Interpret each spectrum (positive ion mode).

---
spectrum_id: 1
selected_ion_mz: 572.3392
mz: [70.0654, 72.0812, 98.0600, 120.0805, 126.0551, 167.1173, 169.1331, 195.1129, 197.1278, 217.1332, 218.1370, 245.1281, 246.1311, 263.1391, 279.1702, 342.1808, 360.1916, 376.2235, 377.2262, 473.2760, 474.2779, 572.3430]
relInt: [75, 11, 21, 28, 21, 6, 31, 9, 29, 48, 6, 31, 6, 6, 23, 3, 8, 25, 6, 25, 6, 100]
assignment: ["C4H8N+", "C4H10N+", "C5H8NO+", "C8H10N+", "C6H8NO2+", "C9H15N2O+", "C9H17N2O+", "C10H15N2O2+", "C10H17N2O2+", "C13H17N2O+", null, "C14H17N2O2+", null, "C14H19N2O3+", "C15H23N2O3+", "C19H24N3O3+", "C19H26N3O4+", null, null, "C25H37N4O5+", null, "C30H46N5O6+ (precursor)"]
-> Tentatively CC(C)CC(NC(=O)C(Cc1ccccc1)NC(=O)C1CCCN1C(=O)C1CCCN1C(=O)C(N)C(C)C)C(=O)O or a related isomer (C30H45N5O6, [M+H]+). Class: Polypeptides. (p = 0.62). Retention time: 6.1 min.
Structure candidates for C30H45N5O6 [M+H]+, most likely first: CC(C)CC(NC(=O)C(Cc1ccccc1)NC(=O)C1CCCN1C(=O)C1CCCN1C(=O)C(N)C(C)C)C(=O)O: 0.62; something else: 0.38

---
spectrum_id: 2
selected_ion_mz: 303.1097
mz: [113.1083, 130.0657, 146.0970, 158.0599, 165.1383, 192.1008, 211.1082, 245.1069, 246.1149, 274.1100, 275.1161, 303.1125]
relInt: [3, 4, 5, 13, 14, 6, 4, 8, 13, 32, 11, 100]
assignment: [null, "C9H8N+", null, "C10H8NO+", null, null, null, "C17H13N2+", null, null, null, "C19H15N2O2+ (precursor)"]
-> Likely formula C19H14N2O2 ([M+H]+, ion C19H15N2O2+). (p = 0.75). Retention time: 6.1 min.

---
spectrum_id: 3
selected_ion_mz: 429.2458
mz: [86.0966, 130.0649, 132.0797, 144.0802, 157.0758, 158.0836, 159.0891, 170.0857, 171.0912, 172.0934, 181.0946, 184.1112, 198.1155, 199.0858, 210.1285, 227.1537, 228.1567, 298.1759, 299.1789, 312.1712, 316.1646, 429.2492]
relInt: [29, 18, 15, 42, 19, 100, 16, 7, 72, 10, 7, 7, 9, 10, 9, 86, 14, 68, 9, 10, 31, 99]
assignment: ["C5H12N+", "C9H8N+", "C9H10N+", "C10H10N+", "C10H9N2+", null, null, null, "C11H11N2+", null, "C4H13N4O4+", "C13H14N+", null, "C12H11N2O+", "C15H16N+", "C15H19N2+", null, "C14H24N3O4+", null, "C18H22N3O2+", "C17H22N3O3+", "C23H33N4O4+ (precursor)"]
-> Likely formula C23H32N4O4 ([M+H]+, ion C23H33N4O4+). (p = 0.85). Retention time: 6.4 min.

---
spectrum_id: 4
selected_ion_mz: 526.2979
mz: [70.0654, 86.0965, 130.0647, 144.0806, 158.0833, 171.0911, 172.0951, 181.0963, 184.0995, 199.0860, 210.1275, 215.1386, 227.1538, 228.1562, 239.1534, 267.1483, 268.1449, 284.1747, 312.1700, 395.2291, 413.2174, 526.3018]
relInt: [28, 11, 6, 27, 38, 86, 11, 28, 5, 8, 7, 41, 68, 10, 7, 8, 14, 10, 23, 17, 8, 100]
assignment: ["C4H8N+", "C5H12N+", "C9H8N+", "C10H10N+", null, "C11H11N2+", null, "C9H13N2O2+", null, "C12H11N2O+", "C15H16N+", "C10H19N2O3+", "C15H19N2+", null, "C16H19N2+", "C17H19N2O+", "C16H18N3O+", "C17H22N3O+", "C18H22N3O2+", null, "C22H29N4O4+", "C28H40N5O5+ (precursor)"]
-> Tentative composition C28H40N5O5+. (p = 0.66). Retention time: 6.5 min.
Structure candidates for C28H39N5O5 [M+H]+, most likely first: CC(C)CC1NC(C(=O)NCC(=O)N2CCCC2C(=O)NC(C(=O)O)C(C)C)Cc2c[nH]c3cccc1c23 (in silico): 0.11; something else: 0.89

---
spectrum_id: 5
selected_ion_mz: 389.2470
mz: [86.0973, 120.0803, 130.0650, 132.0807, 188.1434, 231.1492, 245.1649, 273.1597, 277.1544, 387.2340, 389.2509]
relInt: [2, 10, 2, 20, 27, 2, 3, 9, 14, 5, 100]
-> Tentative composition C18H34N3O6+. The selected precursor is its M+1 isotope peak. (p = 0.54). Retention time: 6.5 min.

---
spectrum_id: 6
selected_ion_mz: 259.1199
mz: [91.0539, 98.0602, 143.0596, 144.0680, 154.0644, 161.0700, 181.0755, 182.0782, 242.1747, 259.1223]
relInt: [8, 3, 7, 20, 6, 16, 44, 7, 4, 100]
assignment: ["C7H7+", null, "C9H7N2+", null, "C11H8N+", null, "C12H9N2+", null, null, "C18H15N2+ (precursor)"]
-> Likely formula C18H14N2 ([M+H]+, ion C18H15N2+). (p = 0.78). Retention time: 6.5 min.
Structure candidates for C18H14N2 [M+H]+, most likely first: 1-benzyl-9H-pyrido[3,4-b]indole, c1ccc(Cc2nccc3c2[nH]c2ccccc23)cc1: 0.05; Marinoquinoline C, c1ccc(Cc2nc3ccccc3c3cc[nH]c23)cc1: 0.05; 4-benzylpyrrolo[1,2-a]quinoxaline, c1ccc(Cc2nc3ccccc3n3cccc23)cc1: 0.04; something else: 0.86

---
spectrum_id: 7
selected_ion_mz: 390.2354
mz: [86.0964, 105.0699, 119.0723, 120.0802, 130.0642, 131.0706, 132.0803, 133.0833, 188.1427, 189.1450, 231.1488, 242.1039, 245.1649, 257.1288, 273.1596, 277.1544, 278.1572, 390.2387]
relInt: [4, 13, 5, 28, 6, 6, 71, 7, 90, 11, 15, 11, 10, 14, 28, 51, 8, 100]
assignment: ["C5H12N+", "C8H9+", null, "C8H10N+", "C9H8N+", "C6H11O3+", "C9H10N+", null, "C13H18N+", null, "C14H19N2O+", null, "C15H21N2O+", "C15H17N2O2+", "C16H21N2O2+", "C15H21N2O3+", null, "C21H32N3O4+ (precursor)"]
-> Tentative composition C21H32N3O4+. (p = 0.78). Retention time: 6.6 min.

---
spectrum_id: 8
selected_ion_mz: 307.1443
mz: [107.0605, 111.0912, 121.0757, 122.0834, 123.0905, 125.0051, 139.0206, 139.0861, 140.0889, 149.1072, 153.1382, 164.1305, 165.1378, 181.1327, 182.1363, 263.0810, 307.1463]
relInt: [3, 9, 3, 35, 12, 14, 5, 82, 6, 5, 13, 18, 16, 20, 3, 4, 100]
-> Candidate ion formulas, none certain: C19H19N2O2+, score 0.86. The first would be C19H18N2O2 as [M+H]+. Assuming C19H19N2O2+: fragments: 263.0810 C16H11N2O2+, 149.1072 C9H13N2+, 139.0861 C7H11N2O+, 123.0905 C7H11N2+, 111.0912 C6H11N2+. Retention time: 6.6 min.

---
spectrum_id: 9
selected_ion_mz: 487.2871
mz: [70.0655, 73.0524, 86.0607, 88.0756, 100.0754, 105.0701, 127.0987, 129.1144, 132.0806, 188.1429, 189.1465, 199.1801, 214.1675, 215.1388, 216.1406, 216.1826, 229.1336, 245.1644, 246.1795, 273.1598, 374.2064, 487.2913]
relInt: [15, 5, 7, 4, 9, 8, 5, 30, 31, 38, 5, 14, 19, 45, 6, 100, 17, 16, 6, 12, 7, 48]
assignment: ["C4H8N+", null, "C4H8NO+", "C4H10NO+", "C5H10NO+", "C8H9+", "C5H11N4+", "C5H13N4+", "C9H10N+", "C13H18N+", null, "C11H23N2O+", null, "C10H19N2O3+", null, null, "C14H17N2O+", "C15H21N2O+", "C11H24N3O3+", "C16H21N2O2+", "C20H28N3O4+", "C26H39N4O5+ (precursor)"]
-> Likely formula C26H38N4O5 ([M+H]+, ion C26H39N4O5+). This scan alone may not settle the call. (p = 0.70). Retention time: 6.7 min.

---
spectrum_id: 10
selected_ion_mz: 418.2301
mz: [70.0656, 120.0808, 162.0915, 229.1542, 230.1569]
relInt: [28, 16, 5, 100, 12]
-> Fragments with one fitting formula: 120.0808 C8H10N+, 70.0656 C4H8N+. Retention time: 6.7 min.

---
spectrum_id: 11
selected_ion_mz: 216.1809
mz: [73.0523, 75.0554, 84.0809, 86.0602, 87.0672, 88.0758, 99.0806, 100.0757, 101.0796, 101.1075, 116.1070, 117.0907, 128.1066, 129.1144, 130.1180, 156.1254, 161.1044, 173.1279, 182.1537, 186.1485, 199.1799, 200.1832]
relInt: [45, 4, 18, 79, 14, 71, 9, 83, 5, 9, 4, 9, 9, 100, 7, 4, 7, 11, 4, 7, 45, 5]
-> Candidate ion formulas, none certain: C9H22N5O+, score 0.12. Fragments with one fitting formula: 101.1075 C5H13N2+. Retention time: 6.8 min.

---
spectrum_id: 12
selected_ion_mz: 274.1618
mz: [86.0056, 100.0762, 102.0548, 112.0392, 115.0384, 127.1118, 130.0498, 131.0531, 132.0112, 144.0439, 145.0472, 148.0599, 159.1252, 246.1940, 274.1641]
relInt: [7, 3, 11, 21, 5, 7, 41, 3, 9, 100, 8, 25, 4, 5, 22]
assignment: [null, null, "C4H8NO2+", "C5H6NO2+", "C5H7O3+", "C8H15O+", "C5H8NO3+", null, null, "C9H6NO+", null, "C5H10NO4+", null, null, "C13H24NO5+ (precursor)"]
-> Likely formula C13H23NO5 ([M+H]+, ion C13H24NO5+). (p = 0.74). Retention time: 6.8 min.
Structure candidates for C13H23NO5 [M+H]+, most likely first: Glu-C8:0, CCCCCCCC(=O)NC(CCC(=O)O)C(=O)O: 0.27; something else: 0.73

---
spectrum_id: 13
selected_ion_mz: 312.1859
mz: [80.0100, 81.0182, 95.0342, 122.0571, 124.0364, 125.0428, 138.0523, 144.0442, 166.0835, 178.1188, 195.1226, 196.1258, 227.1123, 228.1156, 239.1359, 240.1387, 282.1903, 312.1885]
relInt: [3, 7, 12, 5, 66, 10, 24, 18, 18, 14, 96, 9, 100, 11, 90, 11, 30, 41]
assignment: [null, "CH5O4+", "C2H7O4+", null, null, null, "C5H9NNaO2+", "C9H6NO+", null, null, null, null, null, null, "C10H20N2NaO3+", null, null, "C13H27N3NaO4+ (precursor)"]
-> Tentative composition C13H27N3NaO4+. Another ion of the same compound would help confirm this. (p = 0.69). Retention time: 6.9 min.

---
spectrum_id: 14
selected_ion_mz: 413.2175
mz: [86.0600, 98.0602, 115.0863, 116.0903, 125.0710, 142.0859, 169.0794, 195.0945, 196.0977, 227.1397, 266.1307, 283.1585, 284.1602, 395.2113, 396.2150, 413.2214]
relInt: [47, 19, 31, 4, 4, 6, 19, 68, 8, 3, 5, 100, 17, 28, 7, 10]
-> Fragments with one fitting formula: 115.0863 C5H11N2O+, 86.0600 C4H8NO+. Retention time: 6.9 min.

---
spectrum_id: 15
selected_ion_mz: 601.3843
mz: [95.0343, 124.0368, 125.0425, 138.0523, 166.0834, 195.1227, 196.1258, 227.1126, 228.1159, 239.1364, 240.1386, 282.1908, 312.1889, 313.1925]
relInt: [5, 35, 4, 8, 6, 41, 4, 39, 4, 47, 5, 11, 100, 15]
assignment: [null, "C4H7NNaO2+", null, "C5H9NNaO2+", null, null, null, null, null, null, null, null, null, null]
-> Tentative composition C26H54N6NaO8+. (p = 0.71). Retention time: 7.0 min.

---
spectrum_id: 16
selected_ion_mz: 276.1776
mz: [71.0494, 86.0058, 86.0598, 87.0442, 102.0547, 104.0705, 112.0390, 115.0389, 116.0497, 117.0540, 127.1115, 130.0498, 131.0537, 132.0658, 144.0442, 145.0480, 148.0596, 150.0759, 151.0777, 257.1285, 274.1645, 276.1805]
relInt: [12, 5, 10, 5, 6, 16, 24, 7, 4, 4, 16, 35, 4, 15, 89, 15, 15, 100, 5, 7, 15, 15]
assignment: ["C4H7O+", null, "C4H8NO+", "C4H7O2+", "C4H8NO2+", "C4H10NO2+", "C5H6NO2+", "C5H7O3+", "C8H6N+", "C5H9O3+", "C8H15O+", "C5H8NO3+", null, "C5H10NO3+", null, null, "C5H10NO4+", "C5H12NO4+", null, null, null, "C13H26NO5+ (precursor)"]
-> Tentative composition C13H26NO5+. (p = 0.82). Retention time: 7.0 min.

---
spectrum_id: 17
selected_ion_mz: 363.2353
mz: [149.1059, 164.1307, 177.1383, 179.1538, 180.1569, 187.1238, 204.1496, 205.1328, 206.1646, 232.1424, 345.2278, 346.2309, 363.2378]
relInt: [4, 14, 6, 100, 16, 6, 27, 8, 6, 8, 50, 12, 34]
assignment: ["C9H13N2+", null, "C11H17N2+", "C11H19N2+", null, "C12H15N2+", "C12H18N3+", "C12H17N2O+", "C12H20N3+", "C13H18N3O+", "C19H29N4O2+", null, "C19H31N4O3+ (precursor)"]
-> Tentative composition C19H31N4O3+. (p = 0.66). Retention time: 7.0 min.

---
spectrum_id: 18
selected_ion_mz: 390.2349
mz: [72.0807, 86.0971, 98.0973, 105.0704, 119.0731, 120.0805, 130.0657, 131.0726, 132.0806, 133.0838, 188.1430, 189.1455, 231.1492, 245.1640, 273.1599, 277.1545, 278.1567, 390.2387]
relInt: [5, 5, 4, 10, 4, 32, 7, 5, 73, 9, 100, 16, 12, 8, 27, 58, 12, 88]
assignment: ["C4H10N+", "C5H12N+", null, "C8H9+", null, "C8H10N+", "C9H8N+", null, "C9H10N+", null, "C13H18N+", null, "C14H19N2O+", "C15H21N2O+", "C16H21N2O2+", "C15H21N2O3+", null, "C21H32N3O4+ (precursor)"]
-> Tentative composition C21H32N3O4+. (p = 0.78). Retention time: 7.1 min.

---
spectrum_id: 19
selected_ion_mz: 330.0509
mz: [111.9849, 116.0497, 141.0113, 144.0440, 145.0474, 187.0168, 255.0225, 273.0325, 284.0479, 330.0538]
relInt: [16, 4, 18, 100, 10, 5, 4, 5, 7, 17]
assignment: ["C4H2NOS+", null, "C5H5N2OS+", "C9H6NO+ (*C(=O)c1c[nH]c2ccccc12)", null, null, null, "C13H9N2O3S+", "C14H10N3O2S+", "C15H12N3O4S+ (precursor)"]
-> Likely Indolokine A3, O=C(O)CNC(=O)c1csc(C(=O)c2c[nH]c3ccccc23)n1 (C15H11N3O4S, [M+H]+). Class: Carboxylic acids and derivatives. (p = 0.79). Retention time: 7.1 min.
Structure candidates for C15H11N3O4S [M+H]+, most likely first: Indolokine A3, O=C(O)CNC(=O)c1csc(C(=O)c2c[nH]c3ccccc23)n1: 0.79; something else: 0.21

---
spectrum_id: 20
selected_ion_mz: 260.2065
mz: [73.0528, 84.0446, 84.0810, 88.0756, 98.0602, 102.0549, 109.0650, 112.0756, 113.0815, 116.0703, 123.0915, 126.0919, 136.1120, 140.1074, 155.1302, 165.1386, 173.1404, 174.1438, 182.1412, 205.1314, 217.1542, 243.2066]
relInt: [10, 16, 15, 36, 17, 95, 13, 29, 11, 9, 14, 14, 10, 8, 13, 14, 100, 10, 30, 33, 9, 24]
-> Fragments with one fitting formula: 88.0756 C4H10NO+, 84.0810 C5H10N+. Retention time: 7.1 min.

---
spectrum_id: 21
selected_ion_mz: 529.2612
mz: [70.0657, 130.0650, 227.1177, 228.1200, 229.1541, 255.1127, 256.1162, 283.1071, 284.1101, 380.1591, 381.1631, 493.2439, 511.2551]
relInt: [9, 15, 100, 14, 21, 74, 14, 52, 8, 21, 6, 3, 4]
assignment: ["C4H8N+", "C9H8N+", "C14H15N2O+", null, "C11H21N2O3+", "C15H15N2O2+", null, "C16H15N2O3+", null, "C21H22N3O4+", null, null, "C27H35N4O6+"]
-> Tentative composition C27H37N4O7+. Another ion of the same compound would help confirm this. (p = 0.70). Retention time: 7.1 min.

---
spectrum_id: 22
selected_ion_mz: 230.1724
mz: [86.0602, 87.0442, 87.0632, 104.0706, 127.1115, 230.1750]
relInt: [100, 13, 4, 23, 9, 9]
assignment: ["C4H8NO+", "C4H7O2+", null, "C4H10NO2+", "C8H15O+", "C12H24NO3+ (precursor)"]
-> Likely formula C12H23NO3 ([M+H]+, ion C12H24NO3+). Class: Carboxylic acids and derivatives. (p = 0.86). Retention time: 7.2 min.

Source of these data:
Sample origin: Burkholderia
Instrument: impact
Time: 48 h
Medium: LB
Strain: Burkholderia cenocepacia K56-2
Extract: ethyl acetate
Title: Burkholderia trimethoprim LB
Accession: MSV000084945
